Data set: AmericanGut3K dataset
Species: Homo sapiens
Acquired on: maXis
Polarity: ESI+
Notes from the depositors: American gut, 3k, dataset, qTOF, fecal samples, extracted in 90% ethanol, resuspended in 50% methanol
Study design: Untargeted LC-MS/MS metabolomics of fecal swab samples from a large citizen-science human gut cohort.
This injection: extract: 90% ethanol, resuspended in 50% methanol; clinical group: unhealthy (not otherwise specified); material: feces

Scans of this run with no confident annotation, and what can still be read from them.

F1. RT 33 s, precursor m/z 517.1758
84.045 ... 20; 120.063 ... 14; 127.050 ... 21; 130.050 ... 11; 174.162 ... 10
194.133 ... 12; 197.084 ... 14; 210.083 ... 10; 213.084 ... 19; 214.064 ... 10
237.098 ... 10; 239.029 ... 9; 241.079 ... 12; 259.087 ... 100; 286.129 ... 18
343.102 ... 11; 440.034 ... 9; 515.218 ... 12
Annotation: Small ions: 130.050 C5H8NO3+, 84.045 C4H6NO+. Commonly read as 84.045 (glutamate or glutamine fragment), though other structures fit.

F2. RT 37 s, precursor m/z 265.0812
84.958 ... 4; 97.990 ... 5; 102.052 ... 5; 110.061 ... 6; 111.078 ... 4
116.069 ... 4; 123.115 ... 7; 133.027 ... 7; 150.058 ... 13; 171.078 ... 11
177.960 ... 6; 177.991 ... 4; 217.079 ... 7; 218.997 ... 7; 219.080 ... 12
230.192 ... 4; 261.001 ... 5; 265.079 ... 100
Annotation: Ion formula probably C10H14N2NaO5+. This scan alone may not settle the call.

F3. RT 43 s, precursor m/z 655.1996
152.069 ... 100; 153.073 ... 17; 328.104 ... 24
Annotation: Ion formula probably C28H35N2O16+. Another ion of the same compound would help confirm this.

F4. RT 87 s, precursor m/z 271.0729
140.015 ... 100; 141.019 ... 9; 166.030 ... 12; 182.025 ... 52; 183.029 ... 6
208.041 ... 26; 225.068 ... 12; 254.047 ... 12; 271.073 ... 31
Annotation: Composition C11H15N2O4S+; not identified further.

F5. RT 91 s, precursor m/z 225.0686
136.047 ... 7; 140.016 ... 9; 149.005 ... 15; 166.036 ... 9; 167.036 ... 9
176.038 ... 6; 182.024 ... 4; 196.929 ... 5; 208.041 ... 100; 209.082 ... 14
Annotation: Ion formula probably C10H13N2O2S+. The call may need more than this one scan.

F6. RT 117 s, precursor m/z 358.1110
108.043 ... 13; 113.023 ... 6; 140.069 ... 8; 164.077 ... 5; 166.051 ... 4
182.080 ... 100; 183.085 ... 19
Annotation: Losses from the precursor: C6H8O6 to 182.080. Small ions: 113.023 C5H5O3+.

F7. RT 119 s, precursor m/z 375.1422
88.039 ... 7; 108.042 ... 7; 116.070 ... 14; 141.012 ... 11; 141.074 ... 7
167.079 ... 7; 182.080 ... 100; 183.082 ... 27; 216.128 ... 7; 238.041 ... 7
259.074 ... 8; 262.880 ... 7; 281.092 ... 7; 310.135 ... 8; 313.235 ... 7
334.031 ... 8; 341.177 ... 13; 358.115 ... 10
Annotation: Losses from the precursor: NH3 to 358.115. Small ions: 116.070 C5H10NO2+, 88.039 C3H6NO2+.

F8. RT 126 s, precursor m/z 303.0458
116.068 ... 8; 120.009 ... 17; 132.064 ... 18; 140.014 ... 42; 152.070 ... 6 C8H10NO2+
170.026 ... 15 C7H8NO2S+; 171.986 ... 62; 172.992 ... 8; 184.041 ... 70; 185.047 ... 7
212.039 ... 10; 213.999 ... 38 C8H8NO2S2+ (loss of C3H7NO2); 215.003 ... 10; 215.031 ... 6 C8H11N2OS2+ (loss of C3H4O3); 238.057 ... 6
257.039 ... 31 C10H13N2O2S2+ (loss of CH2O2); 301.087 ... 6; 303.047 ... 100 precursor
Annotation: Ion C11H15N2O4S2+, likely [M+H]+ of C11H14N2O4S2; structure open. Class: Carboxylic acids and derivatives. (p = 0.94).
Chance of each structure for C11H14N2O4S2 [M+H]+: 19% CC(=O)Nc1ccc(O)c(SSCC(N)C(=O)O)c1 (in silico); 3% CC(=O)Nc1ccc(O)cc1SSCC(N)C(=O)O (in silico); 78% not listed

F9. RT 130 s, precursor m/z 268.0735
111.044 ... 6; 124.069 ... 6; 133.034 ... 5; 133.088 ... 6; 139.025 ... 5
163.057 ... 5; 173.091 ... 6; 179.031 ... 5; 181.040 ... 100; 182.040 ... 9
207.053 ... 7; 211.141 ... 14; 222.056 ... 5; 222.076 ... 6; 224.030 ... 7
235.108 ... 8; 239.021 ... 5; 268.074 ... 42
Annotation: Ranked ion formulas (unconfirmed): C12H15NO4P+, score 0.40.

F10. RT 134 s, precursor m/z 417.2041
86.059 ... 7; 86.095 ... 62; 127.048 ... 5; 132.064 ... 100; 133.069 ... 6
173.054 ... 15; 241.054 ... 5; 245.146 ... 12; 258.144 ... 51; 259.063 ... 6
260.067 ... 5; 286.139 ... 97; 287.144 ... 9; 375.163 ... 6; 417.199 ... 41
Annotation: Ion formula probably C22H29N2O6+. The call may need more than this one scan.

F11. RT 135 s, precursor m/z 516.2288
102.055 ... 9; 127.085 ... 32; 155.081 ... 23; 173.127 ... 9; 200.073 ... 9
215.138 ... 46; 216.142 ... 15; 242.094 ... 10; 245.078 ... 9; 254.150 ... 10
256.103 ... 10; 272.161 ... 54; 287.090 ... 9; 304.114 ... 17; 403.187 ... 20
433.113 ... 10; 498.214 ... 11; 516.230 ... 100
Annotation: Small ions: 102.055 C4H8NO2+.

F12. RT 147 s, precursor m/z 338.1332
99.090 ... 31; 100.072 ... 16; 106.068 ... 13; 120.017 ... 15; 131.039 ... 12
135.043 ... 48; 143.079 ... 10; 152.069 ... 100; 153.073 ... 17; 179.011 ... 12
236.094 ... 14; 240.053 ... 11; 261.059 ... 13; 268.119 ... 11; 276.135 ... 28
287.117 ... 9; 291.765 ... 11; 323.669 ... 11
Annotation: Ion formula probably C15H20N3O6+. This scan alone may not settle the call.

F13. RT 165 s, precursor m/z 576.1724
106.065 ... 30 C7H8N+; 198.052 ... 33 C10H9NNaO2+; 294.121 ... 71; 324.134 ... 100; 325.139 ... 26
349.118 ... 35; 350.115 ... 26; 372.096 ... 78; 389.108 ... 44; 410.214 ... 61 C20H29N5NaO3+
416.086 ... 61; 417.087 ... 27; 457.101 ... 27; 504.159 ... 27; 504.190 ... 51
532.186 ... 70 C22H31N5NaO7S+ (loss of CO2); 548.151 ... 26 C22H29N4NaO9S+•; 576.175 ... 40 precursor
Annotation: Ion C23H31N5NaO9S+, likely [M+Na]+ of C23H31N5O9S; structure open. Another ion of the same compound would help confirm this. (p = 0.75)

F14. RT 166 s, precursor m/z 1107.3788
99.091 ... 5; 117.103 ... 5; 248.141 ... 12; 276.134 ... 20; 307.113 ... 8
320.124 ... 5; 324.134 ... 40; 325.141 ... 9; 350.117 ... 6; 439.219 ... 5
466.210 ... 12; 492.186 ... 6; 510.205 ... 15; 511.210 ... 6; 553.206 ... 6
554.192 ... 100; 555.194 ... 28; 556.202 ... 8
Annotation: Ion formula probably C46H63N10O18S2+. Another ion of the same compound would help confirm this. Some main peaks are unassigned, so the spectrum may be mixed.

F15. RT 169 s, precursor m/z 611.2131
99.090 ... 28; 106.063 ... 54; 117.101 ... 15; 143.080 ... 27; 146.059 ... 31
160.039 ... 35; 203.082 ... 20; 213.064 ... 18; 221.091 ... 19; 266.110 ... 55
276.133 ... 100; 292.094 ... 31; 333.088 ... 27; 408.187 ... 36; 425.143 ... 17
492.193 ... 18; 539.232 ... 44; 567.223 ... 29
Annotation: Losses from the precursor: CO2 to 567.223.
